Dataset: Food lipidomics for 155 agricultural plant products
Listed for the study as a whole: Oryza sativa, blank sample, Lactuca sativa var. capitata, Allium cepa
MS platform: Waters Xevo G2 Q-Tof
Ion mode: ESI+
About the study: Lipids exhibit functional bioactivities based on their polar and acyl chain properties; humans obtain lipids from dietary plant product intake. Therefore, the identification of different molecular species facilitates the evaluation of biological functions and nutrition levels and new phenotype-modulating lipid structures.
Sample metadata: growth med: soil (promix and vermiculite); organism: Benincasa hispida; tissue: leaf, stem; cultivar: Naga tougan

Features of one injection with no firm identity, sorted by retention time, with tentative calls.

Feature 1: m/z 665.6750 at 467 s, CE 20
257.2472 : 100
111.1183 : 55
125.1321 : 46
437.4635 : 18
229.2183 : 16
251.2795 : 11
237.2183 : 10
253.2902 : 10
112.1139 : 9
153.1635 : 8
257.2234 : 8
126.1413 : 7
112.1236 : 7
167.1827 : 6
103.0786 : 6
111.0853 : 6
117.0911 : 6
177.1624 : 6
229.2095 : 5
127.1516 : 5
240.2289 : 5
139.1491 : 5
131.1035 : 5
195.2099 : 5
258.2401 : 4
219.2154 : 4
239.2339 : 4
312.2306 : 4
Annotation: Low-mass fragments fit 153.1635 C11H21+, 125.1321 C9H17+, 117.0911 C6H13O2+. No formula scored well. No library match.

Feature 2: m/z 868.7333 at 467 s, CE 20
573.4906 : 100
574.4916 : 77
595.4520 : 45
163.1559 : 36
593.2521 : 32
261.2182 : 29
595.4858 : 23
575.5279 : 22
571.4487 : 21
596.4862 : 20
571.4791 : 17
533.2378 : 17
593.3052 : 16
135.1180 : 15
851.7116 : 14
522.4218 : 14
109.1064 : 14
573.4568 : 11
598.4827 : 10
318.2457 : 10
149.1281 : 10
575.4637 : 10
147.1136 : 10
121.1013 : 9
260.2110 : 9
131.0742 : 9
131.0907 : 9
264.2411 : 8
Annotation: Best ion formula, uncertain: C55H98NO6+.

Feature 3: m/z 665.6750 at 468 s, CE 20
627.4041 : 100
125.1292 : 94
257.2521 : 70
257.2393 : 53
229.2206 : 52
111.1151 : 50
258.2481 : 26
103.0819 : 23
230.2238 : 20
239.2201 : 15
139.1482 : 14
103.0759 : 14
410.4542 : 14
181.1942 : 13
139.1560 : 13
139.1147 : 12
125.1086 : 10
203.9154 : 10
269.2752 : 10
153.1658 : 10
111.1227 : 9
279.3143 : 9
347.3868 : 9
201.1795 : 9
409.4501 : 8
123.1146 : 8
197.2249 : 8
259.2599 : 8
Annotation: Low-mass fragments fit 139.1482 C10H19+, 103.0759 C5H11O2+. No formula scored well. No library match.

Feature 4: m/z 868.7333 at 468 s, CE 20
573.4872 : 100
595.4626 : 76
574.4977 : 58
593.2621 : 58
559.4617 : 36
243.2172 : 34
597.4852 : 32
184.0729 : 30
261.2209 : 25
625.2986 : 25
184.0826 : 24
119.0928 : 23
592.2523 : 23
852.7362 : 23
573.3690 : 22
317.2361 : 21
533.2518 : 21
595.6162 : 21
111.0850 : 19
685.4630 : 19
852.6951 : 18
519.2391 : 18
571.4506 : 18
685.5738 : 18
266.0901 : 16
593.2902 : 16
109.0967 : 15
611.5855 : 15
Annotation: Best ion formula, uncertain: C55H98NO6+. Likely class: Glycerolipids.
Assigned peaks: 184.0729 C9H12O4+•; 184.0826 C5H14NO6+; 261.2209 C18H29O+; 317.2361 C20H31NO2+•; 559.4617 C35H61NO4+•; 573.4872 C37H65O4+; 574.4977 C37H66O4+•; 595.4626 C38H61NO4+•; 595.6162 C43H79+; 597.4852 C39H65O4+; 685.5738 C44H77O5+

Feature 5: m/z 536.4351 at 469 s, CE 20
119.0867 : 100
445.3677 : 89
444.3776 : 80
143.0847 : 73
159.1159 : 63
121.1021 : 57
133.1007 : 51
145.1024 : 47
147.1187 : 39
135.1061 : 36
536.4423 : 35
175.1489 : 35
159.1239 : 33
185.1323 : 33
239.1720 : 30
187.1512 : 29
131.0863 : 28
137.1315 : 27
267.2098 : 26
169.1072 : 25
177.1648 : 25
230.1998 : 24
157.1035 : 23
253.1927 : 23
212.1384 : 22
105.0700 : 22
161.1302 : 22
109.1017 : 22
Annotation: Low-mass fragments fit 159.1239 C6H15N4O+, 143.0847 C11H11+, 133.1007 C10H13+, 131.0863 C10H11+, 109.1017 C8H13+, 105.0700 C8H9+. No formula scored well. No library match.

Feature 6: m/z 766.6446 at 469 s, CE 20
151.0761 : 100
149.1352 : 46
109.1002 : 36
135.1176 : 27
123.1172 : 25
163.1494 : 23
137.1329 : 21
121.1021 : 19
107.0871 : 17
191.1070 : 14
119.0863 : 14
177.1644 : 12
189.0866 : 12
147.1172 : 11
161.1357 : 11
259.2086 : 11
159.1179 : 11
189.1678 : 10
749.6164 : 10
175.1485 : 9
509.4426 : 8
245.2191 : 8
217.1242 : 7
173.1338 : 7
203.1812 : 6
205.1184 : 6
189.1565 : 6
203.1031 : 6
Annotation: Likely formula C53H80O2 ([M+NH4]+, ion C53H84NO2+).
Possible structures for C53H80O2 [M+NH4]+ (probability): 0.46 Plastoquinone, CC(C)=CCCC(C)=CCCC(C)=CCCC(C)=CCCC(C)=CCCC(C)=CCCC(C)=CCCC(C)=CCCC(C)=CCC1=CC(=O)C(C)=C(C)C1=O; 0.04 CC(C)=CCCC(C)=CCCC(C)=CCCC(C)=CCCC(C)=CCCC=C(C)CCC(C)=CCCC(C)=CCCC(C)=CCC1=CC(=O)C(C)=C(C)C1=O; 0.50 none of these
Assigned peaks: 109.1002 C8H13+; 119.0863 C9H11+; 123.1172 C9H15+; 135.1176 C10H15+; 137.1329 C10H17+; 147.1172 C11H15+; 151.0761 C9H11O2+; 175.1485 C13H19+; 177.1644 C13H21+; 191.1070 C12H15O2+

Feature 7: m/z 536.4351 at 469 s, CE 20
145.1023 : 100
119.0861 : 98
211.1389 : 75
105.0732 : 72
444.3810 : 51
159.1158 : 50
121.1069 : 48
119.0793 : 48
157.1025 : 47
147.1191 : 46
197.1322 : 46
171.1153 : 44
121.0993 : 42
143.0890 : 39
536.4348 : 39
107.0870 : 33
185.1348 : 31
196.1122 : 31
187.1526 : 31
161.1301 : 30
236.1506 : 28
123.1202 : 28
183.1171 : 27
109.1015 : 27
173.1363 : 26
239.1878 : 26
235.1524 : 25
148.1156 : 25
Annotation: Low-mass fragments fit 119.0861 C9H11+, 109.1015 C8H13+. No formula scored well. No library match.

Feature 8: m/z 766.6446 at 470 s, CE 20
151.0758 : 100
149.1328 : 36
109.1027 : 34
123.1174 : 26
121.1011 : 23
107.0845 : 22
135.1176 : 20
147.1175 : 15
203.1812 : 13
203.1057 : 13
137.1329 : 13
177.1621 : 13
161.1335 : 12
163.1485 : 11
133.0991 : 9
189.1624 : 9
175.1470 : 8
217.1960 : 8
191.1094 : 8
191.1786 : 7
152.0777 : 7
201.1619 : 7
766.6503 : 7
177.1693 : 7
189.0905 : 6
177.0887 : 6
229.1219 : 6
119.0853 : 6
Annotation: Likely formula C53H80O2 ([M+NH4]+, ion C53H84NO2+).
Possible structures for C53H80O2 [M+NH4]+ (probability): 0.46 Plastoquinone, CC(C)=CCCC(C)=CCCC(C)=CCCC(C)=CCCC(C)=CCCC(C)=CCCC(C)=CCCC(C)=CCCC(C)=CCC1=CC(=O)C(C)=C(C)C1=O; 0.04 CC(C)=CCCC(C)=CCCC(C)=CCCC(C)=CCCC(C)=CCCC=C(C)CCC(C)=CCCC(C)=CCCC(C)=CCC1=CC(=O)C(C)=C(C)C1=O; 0.50 none of these
Assigned peaks: 119.0853 C9H11+; 123.1174 C9H15+; 135.1176 C10H15+; 137.1329 C10H17+; 147.1175 C11H15+; 149.1328 C11H17+; 151.0758 C9H11O2+; 161.1335 C12H17+; 163.1485 C12H19+; 189.0905 C12H13O2+; 191.1786 C14H23+; 203.1057 C13H15O2+; 217.1960 C16H25+; 229.1219 C15H17O2+; 766.6503 C53H84NO2+ precursor
